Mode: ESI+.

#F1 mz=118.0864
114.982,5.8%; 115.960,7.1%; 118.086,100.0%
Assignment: The ion is C5H12NO2+. Retention 790 s.

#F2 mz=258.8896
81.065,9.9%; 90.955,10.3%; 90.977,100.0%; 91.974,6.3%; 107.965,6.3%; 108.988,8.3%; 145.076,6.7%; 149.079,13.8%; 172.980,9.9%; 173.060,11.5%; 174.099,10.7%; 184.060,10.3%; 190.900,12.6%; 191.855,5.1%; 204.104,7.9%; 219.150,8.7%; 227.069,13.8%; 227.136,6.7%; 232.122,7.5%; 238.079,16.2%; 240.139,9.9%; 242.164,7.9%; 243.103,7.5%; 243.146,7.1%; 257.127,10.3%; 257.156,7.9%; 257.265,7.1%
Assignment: Likely inorganic or metal-containing ion. This scan alone may not settle the call. Retention 823 s.

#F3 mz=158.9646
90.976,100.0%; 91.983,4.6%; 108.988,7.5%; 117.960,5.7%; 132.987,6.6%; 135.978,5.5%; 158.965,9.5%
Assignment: Reads as salt cluster ion (C2H2O4Na3+). Retention 818 s.

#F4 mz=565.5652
226.947,2.5%; 281.295,11.0% = C18H37N2+; 282.279,51.6% = C18H36NO+; 282.319,2.4%; 283.284,13.8%; 299.306,11.3% = C18H39N2O+; 309.328,11.6% = C20H41N2+; 310.311,52.6% = C20H40NO+; 311.315,11.6%; 327.336,14.2% = C20H43N2O+; 328.342,2.6%; 510.564,3.4% = C34H72NO+ (loss of C2HNO); 547.546,2.5%; 565.565,100.0% = C36H73N2O2+ (precursor)
Assignment: Likely N-[2-(hexadecanoylamino)ethyl]octadecanamide, CCCCCCCCCCCCCCCCCC(=O)NCCNC(=O)CCCCCCCCCCCCCCC or a close isomer (C36H72N2O2, [M+H]+). Retention 789 s.
Candidates for C36H72N2O2 [M+H]+, with the chance of each: 0.72 N-[2-(hexadecanoylamino)ethyl]octadecanamide, CCCCCCCCCCCCCCCCCC(=O)NCCNC(=O)CCCCCCCCCCCCCCC; 0.28 other

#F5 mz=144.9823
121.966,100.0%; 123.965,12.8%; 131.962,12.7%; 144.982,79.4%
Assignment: Likely inorganic or metal-containing ion. Retention 808 s.

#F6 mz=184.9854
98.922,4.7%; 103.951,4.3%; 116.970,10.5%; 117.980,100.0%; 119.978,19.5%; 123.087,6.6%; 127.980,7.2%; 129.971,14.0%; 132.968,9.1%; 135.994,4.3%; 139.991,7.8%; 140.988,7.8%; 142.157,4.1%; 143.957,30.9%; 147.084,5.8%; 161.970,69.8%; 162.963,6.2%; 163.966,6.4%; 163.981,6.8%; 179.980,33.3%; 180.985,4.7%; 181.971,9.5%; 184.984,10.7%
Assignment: Likely inorganic or metal-containing ion. Retention 811 s.

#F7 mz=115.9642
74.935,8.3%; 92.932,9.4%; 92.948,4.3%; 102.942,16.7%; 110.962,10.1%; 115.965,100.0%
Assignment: Likely inorganic or metal-containing ion. This scan alone may not settle the call. Retention 791 s.

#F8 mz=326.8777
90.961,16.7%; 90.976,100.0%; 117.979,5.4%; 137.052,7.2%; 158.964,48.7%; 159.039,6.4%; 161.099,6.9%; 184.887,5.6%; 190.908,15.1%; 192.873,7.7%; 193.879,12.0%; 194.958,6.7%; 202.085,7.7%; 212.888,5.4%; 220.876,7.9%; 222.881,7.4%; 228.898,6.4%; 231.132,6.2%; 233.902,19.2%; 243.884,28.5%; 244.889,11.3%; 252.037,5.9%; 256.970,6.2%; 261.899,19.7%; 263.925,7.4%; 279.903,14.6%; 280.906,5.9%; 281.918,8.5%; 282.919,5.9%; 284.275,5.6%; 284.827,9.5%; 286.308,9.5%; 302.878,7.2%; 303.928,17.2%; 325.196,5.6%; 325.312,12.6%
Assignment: Likely inorganic or metal-containing ion. This scan alone may not settle the call. Retention 820 s.

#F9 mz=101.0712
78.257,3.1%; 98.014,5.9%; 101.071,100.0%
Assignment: Best ion formula, uncertain: C4H9N2O+. This scan alone may not settle the call. Retention 811 s.

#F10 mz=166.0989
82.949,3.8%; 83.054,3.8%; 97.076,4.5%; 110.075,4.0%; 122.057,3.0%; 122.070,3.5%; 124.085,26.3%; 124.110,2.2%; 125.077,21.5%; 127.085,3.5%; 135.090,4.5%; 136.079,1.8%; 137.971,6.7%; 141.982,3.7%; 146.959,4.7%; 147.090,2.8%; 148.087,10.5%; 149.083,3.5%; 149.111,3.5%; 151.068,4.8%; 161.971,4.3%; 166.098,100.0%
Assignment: Best ion formula, uncertain: C8H12N3O+. This scan alone may not settle the call. Retention 799 s.

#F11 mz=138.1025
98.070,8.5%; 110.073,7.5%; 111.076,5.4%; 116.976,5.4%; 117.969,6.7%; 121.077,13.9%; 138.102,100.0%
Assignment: Ion C7H12N3+, likely [M+H]+ of C7H11N3; structure open. Retention 799 s.

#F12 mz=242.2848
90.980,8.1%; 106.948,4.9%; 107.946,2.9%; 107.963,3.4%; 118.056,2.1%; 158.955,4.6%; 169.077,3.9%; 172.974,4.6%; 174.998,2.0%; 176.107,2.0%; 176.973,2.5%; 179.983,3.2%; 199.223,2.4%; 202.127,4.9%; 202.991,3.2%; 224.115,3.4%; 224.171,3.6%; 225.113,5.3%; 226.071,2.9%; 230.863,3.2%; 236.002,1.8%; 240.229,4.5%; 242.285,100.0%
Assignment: Best ion formula, uncertain: C16H36N+. This scan alone may not settle the call. Retention 823 s.

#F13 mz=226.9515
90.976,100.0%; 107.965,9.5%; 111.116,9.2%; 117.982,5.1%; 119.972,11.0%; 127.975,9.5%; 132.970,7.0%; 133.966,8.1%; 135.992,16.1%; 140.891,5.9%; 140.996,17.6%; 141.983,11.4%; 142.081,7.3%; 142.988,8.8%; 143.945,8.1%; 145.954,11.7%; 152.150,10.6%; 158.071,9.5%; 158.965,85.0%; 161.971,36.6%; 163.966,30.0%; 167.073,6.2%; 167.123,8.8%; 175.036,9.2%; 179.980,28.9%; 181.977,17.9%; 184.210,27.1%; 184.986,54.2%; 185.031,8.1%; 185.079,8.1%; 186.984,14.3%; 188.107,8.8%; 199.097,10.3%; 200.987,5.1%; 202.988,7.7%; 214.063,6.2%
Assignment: Likely inorganic or metal-containing ion. This scan alone may not settle the call. Retention 820 s.

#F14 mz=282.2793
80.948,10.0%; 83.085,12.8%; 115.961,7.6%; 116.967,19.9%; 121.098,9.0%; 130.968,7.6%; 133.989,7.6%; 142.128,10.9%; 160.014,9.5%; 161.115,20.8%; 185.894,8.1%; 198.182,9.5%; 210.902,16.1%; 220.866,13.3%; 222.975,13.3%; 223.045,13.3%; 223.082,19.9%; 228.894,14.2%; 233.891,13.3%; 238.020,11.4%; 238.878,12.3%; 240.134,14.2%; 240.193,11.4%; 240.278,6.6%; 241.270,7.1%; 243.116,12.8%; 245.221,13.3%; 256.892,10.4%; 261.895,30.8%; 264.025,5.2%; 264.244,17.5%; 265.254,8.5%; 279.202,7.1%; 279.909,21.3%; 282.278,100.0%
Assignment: Best ion formula, uncertain: C18H36NO+. Much of the strong signal is not assigned to this ion. Retention 803 s.

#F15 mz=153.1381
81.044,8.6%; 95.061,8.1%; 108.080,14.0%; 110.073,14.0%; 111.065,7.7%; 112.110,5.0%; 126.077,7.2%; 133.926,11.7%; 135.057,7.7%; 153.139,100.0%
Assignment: Best ion formula, uncertain: C9H17N2+. This scan alone may not settle the call. Retention 794 s.

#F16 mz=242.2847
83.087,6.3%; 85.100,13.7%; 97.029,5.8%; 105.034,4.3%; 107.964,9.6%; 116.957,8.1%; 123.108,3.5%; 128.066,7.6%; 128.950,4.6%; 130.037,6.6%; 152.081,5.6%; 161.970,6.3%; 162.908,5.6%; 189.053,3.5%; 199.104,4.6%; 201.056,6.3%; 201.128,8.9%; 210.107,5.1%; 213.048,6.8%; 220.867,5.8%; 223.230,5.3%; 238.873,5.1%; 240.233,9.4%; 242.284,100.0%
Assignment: Best ion formula, uncertain: C16H36N+. Retention 802 s.

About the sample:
Source: Citrus sinensis
Acquired on: maXis 4G
Preparation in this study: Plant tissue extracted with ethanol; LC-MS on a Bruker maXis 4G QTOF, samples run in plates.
Run details: health: Sick; strain: Ruby Red; material: Leaf; hlb disease rating: 4; genotype: rootstock: 897 (Cleo x Flying Dragon Trifoliate)
Study: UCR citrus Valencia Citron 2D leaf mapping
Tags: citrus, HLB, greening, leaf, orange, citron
